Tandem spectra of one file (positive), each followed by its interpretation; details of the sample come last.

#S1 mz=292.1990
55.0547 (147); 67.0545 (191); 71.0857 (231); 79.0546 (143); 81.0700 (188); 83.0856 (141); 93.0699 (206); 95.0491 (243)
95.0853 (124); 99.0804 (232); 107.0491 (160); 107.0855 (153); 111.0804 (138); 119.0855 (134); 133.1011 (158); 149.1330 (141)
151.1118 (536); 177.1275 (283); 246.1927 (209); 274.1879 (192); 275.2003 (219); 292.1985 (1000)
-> Mass differences fit H2O to 274.1879, CH2O2 to 246.1927. Tentative composition C18H27O3+. The selected precursor is its M+1 isotope peak. RT 312 s.

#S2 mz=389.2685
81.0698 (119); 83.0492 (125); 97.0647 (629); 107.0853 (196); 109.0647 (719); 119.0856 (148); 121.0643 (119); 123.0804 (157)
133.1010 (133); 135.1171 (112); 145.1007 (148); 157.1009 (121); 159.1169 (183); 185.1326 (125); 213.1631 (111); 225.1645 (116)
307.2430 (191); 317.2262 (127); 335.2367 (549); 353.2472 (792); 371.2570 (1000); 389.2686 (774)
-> Mass differences fit H2O to 371.2570, 2 H2O to 353.2472, 3 H2O to 335.2367. Main product ions: 371.2570 C24H35O3+, 353.2472 C24H33O2+, 109.0647 C7H9O+, 97.0647 C6H9O+. [M+H]+ of C24H36O4; a weak lead is 12beta-Hydroxy-3-oxochol-4-en-24-oic Acid, CC(CCC(=O)O)C1CCC2C3CCC4=CC(=O)CCC4(C)C3CC(O)C12C or something close to it. RT 316 s.
Candidates for C24H36O4 [M+H]+, with the chance of each: 12beta-Hydroxy-3-oxochol-4-en-24-oic Acid, CC(CCC(=O)O)C1CCC2C3CCC4=CC(=O)CCC4(C)C3CC(O)C12C (0.34); 6beta-Hydroxy-3-oxochol-4-en-24-oic Acid, CC(CCC(=O)O)C1CCC2C3CC(O)C4=CC(=O)CCC4(C)C3CCC12C (0.05); none of these (0.61)

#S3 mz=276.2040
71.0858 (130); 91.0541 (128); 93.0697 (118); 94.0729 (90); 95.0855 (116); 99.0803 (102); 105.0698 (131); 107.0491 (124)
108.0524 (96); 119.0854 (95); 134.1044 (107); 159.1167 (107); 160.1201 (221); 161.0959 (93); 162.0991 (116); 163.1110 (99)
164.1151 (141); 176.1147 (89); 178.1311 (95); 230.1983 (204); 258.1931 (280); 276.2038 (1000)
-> Mass differences fit H2O to 258.1931, CH2O2 to 230.1983. Composition C18H27O2+; not identified further. The selected precursor is its M+1 isotope peak. RT 317 s.

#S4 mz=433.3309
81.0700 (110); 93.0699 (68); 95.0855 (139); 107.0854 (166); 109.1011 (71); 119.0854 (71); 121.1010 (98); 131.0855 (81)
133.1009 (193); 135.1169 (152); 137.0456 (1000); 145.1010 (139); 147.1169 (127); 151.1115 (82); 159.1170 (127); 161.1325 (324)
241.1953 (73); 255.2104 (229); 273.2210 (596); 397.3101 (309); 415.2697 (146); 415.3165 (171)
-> Mass differences fit 2 H2O to 397.3101. Fragment formulas: 397.3101 C27H41O2+, 273.2210 C19H29O+, 255.2104 C19H27+, 161.1325 C12H17+. Composition C27H45O4+; not identified further. RT 319 s.

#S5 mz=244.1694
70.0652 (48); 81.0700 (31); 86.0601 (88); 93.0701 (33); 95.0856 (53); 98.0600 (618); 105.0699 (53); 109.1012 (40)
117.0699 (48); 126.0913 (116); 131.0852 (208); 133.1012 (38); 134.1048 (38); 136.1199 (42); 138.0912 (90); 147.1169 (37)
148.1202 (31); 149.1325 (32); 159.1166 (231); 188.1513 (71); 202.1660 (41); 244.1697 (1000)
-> Assigned ions: 159.1166 C12H15+, 131.0852 C10H11+, 126.0913 C7H12NO+, 98.0600 C5H8NO+. Tentative composition C16H22NO+. RT 320 s.

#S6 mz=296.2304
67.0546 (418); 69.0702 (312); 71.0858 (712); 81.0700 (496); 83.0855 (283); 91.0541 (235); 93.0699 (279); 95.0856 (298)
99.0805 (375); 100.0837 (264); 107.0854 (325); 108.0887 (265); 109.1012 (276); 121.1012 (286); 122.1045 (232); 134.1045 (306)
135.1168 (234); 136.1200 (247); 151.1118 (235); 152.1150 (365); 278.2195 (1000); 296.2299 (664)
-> Mass differences fit H2O to 278.2195. Composition C18H31O3+; not identified further. Class: Fatty Acyls. The selected precursor is its M+1 isotope peak. RT 320 s.

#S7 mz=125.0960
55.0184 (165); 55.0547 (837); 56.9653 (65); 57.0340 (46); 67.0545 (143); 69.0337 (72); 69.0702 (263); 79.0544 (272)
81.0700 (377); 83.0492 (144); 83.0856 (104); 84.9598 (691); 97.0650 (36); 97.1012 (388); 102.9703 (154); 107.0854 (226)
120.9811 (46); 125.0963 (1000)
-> Mass differences fit H2O to 107.0854, CO to 97.1012, C3H6 to 83.0492, C2H6O to 79.0544. C8H13O+; most likely C8H12O as [M+H]+. No structure assigned. RT 323 s.

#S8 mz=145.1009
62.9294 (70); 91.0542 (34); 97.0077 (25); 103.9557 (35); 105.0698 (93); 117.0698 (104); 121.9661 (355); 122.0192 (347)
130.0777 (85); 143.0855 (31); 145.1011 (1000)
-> Mass differences fit C2H4 to 117.0698. Composition C11H13+; not identified further. A better scan would help confirm this. RT 326 s.

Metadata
Source given for the study: environmental samples
Instrument: Q Exactive
Sample: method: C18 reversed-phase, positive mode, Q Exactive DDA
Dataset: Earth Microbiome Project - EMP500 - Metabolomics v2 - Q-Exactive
